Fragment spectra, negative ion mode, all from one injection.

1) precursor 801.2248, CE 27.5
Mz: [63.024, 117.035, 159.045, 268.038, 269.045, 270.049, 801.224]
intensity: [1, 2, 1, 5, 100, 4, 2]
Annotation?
Tentative composition C38H41O19-.
Peak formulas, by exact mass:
269.045 C15H9O5-
801.224 precursor

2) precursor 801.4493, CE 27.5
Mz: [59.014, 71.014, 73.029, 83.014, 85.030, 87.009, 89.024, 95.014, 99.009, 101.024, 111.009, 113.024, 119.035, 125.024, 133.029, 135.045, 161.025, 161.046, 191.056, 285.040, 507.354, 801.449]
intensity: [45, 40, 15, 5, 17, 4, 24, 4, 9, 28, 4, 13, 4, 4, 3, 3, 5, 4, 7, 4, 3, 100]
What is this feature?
By mass alone: 161.046 C6H9O5-, 125.024 C6H5O3-, 119.035 C4H7O4-, 113.024 C5H5O3-, 111.009 C5H3O3-, 101.024 C4H5O3-, 99.009 C4H3O3-, 95.014 C5H3O2-, 89.024 C3H5O3-, 87.009 C3H3O3-, 85.030 C4H5O2-, 83.014 C4H3O2-, 73.029 C3H5O2-, 71.014 C3H3O2-, 59.014 C2H3O2-. No confident formula. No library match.

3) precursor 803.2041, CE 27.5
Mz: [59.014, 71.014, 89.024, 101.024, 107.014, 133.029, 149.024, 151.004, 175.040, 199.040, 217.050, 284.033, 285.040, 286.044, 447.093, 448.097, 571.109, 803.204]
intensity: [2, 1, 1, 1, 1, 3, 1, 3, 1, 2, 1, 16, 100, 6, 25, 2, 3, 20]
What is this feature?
Tentative composition C37H39O20-.
Peak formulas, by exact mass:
284.033 C15H8O6-•
285.040 C15H9O6-
447.093 C21H19O11-
803.204 precursor

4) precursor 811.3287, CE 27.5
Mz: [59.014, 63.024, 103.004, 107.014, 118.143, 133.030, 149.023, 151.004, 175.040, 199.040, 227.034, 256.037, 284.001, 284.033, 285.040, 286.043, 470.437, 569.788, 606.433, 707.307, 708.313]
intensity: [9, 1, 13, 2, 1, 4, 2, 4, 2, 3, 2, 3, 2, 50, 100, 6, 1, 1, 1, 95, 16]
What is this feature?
By mass alone: 103.004 C3H3O4-, 59.014 C2H3O2-. No confident formula. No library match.

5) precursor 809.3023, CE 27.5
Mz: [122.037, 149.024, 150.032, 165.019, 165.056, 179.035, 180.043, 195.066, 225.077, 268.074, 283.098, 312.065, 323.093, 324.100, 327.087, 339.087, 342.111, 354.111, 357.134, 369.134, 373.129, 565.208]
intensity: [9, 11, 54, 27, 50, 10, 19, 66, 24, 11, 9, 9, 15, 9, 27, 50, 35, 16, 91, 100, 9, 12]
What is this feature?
[M-H]- of C42H50O16; a weak lead is COc1cc(C(O)C(CO)Oc2c(OC)cc(C(O)C(CO)Oc3c(OC)cc(C4Oc5c(OC)cc(C=CCO)cc5C4CO)cc3OC)cc2OC)ccc1O or something close to it.
Peak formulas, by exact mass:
149.024 C8H5O3-
150.032 C8H6O3-•
165.019 C8H5O4-
165.056 C9H9O3-
179.035 C9H7O4-
180.043 C9H8O4-•
195.066 C10H11O4-
225.077 C11H13O5-
268.074 C16H12O4-•
283.098 C17H15O4-
323.093 C19H15O5-
339.087 C19H15O6-
342.111 C19H18O6-•
354.111 C20H18O6-•
357.134 C20H21O6-
369.134 C21H21O6-
373.129 C20H21O7-
565.208 C31H33O10-
Structure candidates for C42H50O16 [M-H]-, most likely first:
0.37 COc1cc(C(O)C(CO)Oc2c(OC)cc(C(O)C(CO)Oc3c(OC)cc(C4Oc5c(OC)cc(C=CCO)cc5C4CO)cc3OC)cc2OC)ccc1O
0.10 Phyllostadimer A, COc1cc(C(O)C2COC(c3cc(OC)c(O)c(OC)c3)C(C3COC(C(O)c4ccc(O)c(OC)c4)COC3c3cc(OC)c(O)c(OC)c3)CO2)ccc1O
0.03 COc1cc(C(O)C(CO)Oc2c(OC)cc(C3OCC4C(c5cc(OC)c(OC(CO)C(O)c6ccc(O)c(OC)c6)c(OC)c5)OCC34)cc2OC)ccc1O
0.50 something else

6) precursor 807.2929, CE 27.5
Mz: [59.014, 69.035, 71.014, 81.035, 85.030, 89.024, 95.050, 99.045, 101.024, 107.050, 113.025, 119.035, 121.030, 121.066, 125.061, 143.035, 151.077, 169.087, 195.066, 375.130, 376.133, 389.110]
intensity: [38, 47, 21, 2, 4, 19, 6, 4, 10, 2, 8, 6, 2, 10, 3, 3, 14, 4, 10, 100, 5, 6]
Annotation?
Tentative composition C35H51O21-.
Peak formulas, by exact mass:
59.014 C2H3O2-
69.035 C4H5O-
71.014 C3H3O2-
85.030 C4H5O2-
89.024 C3H5O3-
95.050 C6H7O-
101.024 C4H5O3-
113.025 C5H5O3-
119.035 C4H7O4-
121.066 C8H9O-
151.077 C9H11O2-
169.087 C9H13O3-
195.066 C10H11O4-
375.130 C16H23O10-
389.110 C16H21O11-

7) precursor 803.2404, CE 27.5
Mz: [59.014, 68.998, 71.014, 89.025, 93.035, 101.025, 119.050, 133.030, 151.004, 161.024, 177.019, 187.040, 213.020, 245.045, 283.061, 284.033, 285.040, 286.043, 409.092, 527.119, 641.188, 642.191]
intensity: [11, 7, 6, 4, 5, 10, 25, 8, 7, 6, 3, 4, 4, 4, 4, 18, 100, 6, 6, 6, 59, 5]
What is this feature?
Neutral losses: C6H10O5 to 641.188. By mass alone: 101.025 C4H5O3-, 71.014 C3H3O2-, 59.014 C2H3O2-. No confident formula. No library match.

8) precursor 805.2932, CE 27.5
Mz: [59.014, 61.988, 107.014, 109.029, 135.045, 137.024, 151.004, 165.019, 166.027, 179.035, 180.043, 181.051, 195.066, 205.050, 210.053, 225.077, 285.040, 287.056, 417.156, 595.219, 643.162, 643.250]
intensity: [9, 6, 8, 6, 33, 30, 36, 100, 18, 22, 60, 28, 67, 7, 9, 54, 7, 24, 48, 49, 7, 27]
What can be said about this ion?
[M-H]- of C39H50O18; a weak lead is COc1cc(C(O)C(CO)Oc2c(OC)cc(C3OCC4C(c5cc(OC)c(OC6OC(CO)C(O)C(O)C6O)c(OC)c5)OCC34)cc2OC)cc(OC)c1O or something close to it.
Peak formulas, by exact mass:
59.014 C2H3O2-
109.029 C6H5O2-
135.045 C8H7O2-
137.024 C7H5O3-
165.019 C8H5O4-
166.027 C8H6O4-•
179.035 C9H7O4-
180.043 C9H8O4-•
181.051 C9H9O4-
195.066 C10H11O4-
225.077 C11H13O5-
285.040 C15H9O6-
287.056 C15H11O6-
417.156 C22H25O8-
595.219 C32H35O11-

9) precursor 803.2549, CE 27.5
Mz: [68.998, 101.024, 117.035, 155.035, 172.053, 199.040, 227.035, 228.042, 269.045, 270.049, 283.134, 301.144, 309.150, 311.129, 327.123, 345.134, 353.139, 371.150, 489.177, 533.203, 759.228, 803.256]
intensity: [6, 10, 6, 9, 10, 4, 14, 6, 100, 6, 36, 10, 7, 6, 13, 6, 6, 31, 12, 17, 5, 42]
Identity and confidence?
By mass alone: 155.035 C7H7O4-, 101.024 C4H5O3-. No confident formula. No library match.

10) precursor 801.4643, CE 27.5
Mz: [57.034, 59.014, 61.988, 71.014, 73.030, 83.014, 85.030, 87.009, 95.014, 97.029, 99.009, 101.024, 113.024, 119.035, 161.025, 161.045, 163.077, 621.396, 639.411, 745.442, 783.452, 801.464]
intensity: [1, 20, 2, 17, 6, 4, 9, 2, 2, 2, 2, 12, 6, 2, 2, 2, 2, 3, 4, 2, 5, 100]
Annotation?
C41H69O15-; most likely C41H70O15 as [M-H]-. No structure assigned. Class: Steroids and steroid derivatives.
Peak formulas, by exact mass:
57.034 C3H5O-
59.014 C2H3O2-
71.014 C3H3O2-
73.030 C3H5O2-
83.014 C4H3O2-
85.030 C4H5O2-
87.009 C3H3O3-
95.014 C5H3O2-
97.029 C5H5O2-
99.009 C4H3O3-
101.024 C4H5O3-
113.024 C5H5O3-
119.035 C4H7O4-
161.025 C9H5O3-
161.045 C6H9O5-
163.077 C10H11O2-
801.464 precursor

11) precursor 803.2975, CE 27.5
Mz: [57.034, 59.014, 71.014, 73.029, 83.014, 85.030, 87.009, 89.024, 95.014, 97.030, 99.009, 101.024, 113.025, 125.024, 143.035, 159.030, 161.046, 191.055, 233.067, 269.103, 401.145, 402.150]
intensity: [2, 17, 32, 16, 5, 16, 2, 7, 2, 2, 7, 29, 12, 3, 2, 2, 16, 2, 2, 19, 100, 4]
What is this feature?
Tentative composition C36H51O20-.
Peak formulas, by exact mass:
59.014 C2H3O2-
71.014 C3H3O2-
73.029 C3H5O2-
83.014 C4H3O2-
85.030 C4H5O2-
89.024 C3H5O3-
99.009 C4H3O3-
101.024 C4H5O3-
113.025 C5H5O3-
161.046 C6H9O5-
269.103 C13H17O6-
401.145 C18H25O10-

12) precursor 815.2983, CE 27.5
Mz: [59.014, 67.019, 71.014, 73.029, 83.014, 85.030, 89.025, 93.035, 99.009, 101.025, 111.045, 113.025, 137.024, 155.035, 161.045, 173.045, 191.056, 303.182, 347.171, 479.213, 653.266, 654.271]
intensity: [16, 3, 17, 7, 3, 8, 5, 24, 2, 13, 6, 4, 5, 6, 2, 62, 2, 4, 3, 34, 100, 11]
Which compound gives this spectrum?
C37H51O20-; most likely C37H52O20 as [M-H]-. No structure assigned.
Peak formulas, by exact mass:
59.014 C2H3O2-
71.014 C3H3O2-
73.029 C3H5O2-
85.030 C4H5O2-
89.025 C3H5O3-
93.035 C6H5O-
101.025 C4H5O3-
111.045 C6H7O2-
113.025 C5H5O3-
137.024 C7H5O3-
155.035 C7H7O4-
173.045 C7H9O5-
303.182 C15H27O6-
479.213 C21H35O12-
653.266 C28H45O17-

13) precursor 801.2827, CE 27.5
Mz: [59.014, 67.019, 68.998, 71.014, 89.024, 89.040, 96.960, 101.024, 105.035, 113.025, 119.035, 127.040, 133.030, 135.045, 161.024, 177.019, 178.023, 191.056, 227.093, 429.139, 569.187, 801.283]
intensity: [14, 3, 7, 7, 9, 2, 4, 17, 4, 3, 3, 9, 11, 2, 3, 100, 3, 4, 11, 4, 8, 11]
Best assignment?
Tentative composition C36H49O20-.
Peak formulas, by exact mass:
59.014 C2H3O2-
68.998 C3HO2-
71.014 C3H3O2-
89.024 C3H5O3-
101.024 C4H5O3-
105.035 C7H5O-
127.040 C6H7O3-
133.030 C8H5O2-
177.019 C9H5O4-
191.056 C7H11O6-
227.093 C11H15O5-
569.187 C26H33O14-
801.283 precursor

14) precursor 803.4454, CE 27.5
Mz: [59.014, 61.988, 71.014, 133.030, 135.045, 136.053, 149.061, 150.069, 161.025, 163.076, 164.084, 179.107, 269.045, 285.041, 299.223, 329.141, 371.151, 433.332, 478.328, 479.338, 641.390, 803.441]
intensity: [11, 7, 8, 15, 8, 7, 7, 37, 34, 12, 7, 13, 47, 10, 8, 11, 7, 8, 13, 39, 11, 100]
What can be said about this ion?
By mass alone: 71.014 C3H3O2-, 59.014 C2H3O2-. No confident formula. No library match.

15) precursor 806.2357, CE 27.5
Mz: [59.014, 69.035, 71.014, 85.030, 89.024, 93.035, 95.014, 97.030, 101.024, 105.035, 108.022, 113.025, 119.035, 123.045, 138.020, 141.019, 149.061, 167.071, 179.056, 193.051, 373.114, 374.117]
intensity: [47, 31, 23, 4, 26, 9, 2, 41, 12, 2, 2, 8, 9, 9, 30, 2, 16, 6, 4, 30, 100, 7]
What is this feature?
By mass alone: 123.045 C7H7O2-, 119.035 C4H7O4-, 113.025 C5H5O3-, 101.024 C4H5O3-, 97.030 C5H5O2-, 93.035 C6H5O-, 89.024 C3H5O3-, 71.014 C3H3O2-, 69.035 C4H5O-, 59.014 C2H3O2-. No confident formula. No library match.
